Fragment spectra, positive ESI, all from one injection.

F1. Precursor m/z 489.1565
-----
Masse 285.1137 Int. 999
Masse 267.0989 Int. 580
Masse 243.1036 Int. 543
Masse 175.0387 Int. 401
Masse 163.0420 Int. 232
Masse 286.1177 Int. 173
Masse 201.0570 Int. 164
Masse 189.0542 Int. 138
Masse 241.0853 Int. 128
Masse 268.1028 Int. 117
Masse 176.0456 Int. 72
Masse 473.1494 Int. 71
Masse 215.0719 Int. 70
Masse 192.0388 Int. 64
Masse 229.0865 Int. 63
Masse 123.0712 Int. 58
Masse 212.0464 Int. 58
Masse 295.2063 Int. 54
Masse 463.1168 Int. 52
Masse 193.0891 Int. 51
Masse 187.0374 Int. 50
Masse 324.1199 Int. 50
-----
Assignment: Formula: undetermined. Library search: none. Retention 301 s.

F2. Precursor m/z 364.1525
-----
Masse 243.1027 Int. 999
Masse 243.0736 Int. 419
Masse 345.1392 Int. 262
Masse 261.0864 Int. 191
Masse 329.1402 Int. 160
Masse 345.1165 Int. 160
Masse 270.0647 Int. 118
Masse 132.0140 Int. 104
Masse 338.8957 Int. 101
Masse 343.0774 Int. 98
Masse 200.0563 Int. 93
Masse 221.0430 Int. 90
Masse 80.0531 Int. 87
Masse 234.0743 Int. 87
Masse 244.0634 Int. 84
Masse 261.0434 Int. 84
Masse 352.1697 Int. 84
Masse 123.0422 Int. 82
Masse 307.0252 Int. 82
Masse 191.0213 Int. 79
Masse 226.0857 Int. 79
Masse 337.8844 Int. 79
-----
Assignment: Best ion formula, uncertain: C20H23NNaO4+. Retention 271 s.
Assigned peaks: 123.0422 C5H8NaO2+; 226.0857 C14H12NO2+ loss of C6H11NaO2; 234.0743 C10H13NNaO4+ loss of C10H10; 243.1027 C15H15O3+ loss of C5H8NNaO

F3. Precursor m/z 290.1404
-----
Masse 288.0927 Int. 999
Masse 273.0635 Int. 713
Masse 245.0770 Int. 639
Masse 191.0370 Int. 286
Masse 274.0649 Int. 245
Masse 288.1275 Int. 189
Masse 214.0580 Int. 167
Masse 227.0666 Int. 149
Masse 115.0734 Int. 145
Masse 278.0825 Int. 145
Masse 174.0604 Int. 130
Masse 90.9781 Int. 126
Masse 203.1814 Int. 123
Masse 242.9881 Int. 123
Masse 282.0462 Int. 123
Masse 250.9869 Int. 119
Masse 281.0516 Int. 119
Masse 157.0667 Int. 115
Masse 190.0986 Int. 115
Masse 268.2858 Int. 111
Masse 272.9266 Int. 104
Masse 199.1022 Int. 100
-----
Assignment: Best ion formula, uncertain: C16H20NO4+. A better scan would help confirm this. Some main peaks are unassigned, so the spectrum may be mixed. Retention 275 s.

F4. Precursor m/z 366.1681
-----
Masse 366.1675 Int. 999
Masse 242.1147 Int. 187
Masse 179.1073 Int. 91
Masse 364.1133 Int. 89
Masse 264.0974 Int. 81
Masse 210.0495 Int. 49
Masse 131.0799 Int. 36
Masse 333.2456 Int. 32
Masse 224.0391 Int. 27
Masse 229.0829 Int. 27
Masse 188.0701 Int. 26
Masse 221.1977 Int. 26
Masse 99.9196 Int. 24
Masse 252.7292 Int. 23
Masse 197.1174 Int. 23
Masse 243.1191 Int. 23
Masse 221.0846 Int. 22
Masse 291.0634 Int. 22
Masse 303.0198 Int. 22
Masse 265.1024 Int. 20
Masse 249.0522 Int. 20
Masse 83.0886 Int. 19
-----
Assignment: C20H25NNaO4+; most likely C20H25NO4 as [M+Na]+. No structure assigned. Retention 331 s.

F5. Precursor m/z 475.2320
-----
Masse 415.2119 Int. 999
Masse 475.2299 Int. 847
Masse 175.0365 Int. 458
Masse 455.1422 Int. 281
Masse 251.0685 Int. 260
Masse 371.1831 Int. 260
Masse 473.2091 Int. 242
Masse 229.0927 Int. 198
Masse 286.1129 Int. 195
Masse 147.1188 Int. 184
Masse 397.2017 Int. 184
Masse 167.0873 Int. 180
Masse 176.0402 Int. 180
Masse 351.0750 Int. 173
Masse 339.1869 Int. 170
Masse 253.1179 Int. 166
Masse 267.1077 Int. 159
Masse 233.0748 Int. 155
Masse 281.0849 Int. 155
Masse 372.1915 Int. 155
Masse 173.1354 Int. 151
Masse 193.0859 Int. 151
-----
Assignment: Best ion formula, uncertain: C24H36NaO8+. Retention 303 s.

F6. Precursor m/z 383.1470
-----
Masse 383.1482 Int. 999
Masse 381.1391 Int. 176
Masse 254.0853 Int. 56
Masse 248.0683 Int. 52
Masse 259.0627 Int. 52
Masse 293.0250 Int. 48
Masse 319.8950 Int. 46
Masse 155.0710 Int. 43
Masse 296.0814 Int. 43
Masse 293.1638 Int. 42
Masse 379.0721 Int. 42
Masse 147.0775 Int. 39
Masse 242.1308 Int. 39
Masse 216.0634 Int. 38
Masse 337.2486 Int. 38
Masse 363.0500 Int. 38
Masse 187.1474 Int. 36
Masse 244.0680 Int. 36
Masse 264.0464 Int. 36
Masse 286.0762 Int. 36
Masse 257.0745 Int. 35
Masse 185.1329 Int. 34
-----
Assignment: Best ion formula, uncertain: C20H24NaO6+. Retention 300 s.

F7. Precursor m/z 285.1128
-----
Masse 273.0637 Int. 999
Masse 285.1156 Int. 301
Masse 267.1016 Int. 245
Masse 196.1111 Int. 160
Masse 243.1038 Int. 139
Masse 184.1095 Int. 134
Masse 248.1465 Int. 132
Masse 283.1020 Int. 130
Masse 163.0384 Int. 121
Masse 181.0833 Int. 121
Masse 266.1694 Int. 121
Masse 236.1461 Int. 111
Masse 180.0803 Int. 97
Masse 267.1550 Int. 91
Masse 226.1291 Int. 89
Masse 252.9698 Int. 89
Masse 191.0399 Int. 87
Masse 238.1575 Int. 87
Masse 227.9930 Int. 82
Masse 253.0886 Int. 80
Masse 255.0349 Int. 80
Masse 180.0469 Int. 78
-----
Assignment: Best ion formula, uncertain: C17H17O4+. Some main peaks are unassigned, so the spectrum may be mixed. Retention 265 s.

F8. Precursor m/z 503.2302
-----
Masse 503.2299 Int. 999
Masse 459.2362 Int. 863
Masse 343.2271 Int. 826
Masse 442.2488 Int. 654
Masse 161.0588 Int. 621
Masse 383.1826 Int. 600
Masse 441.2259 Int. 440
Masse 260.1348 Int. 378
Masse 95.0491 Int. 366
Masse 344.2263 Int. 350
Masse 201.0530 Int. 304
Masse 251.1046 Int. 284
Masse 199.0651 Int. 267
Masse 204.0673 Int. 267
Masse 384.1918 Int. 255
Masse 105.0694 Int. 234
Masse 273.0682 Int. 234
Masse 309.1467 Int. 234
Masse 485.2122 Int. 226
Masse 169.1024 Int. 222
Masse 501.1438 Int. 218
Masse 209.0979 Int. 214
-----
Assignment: Fragments with one fitting formula: 95.0491 C6H7O+. Formula: undetermined. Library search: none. Retention 315 s.

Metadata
Species: Citrus sinensis
MS platform: maXis 4G
Preparation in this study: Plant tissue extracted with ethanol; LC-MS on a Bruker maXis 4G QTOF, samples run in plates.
Health: Sick
Material: Roots
Genotype: rootstock: Sour Orange
Hlb disease rating: 4
Strain: Parson Brown
Study: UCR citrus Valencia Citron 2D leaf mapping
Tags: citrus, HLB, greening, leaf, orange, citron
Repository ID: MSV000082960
